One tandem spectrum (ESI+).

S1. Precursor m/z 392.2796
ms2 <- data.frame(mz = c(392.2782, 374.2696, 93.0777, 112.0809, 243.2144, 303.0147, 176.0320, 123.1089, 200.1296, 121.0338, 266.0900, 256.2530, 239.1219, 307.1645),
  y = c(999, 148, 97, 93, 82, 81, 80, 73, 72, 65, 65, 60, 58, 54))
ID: Best ion formula, uncertain: C23H38NO4+. RT = 348 s

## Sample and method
Organism: Homo sapiens
Instrument: maXis
Preparation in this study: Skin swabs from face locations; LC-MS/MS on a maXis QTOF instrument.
Sample metadata: time: day 14, 88 hours after use; material: facial skin swab; treatment: Colgate facial cleanser
Project: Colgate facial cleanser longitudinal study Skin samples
Tags: Facial cleanser, skin, temporal
Repository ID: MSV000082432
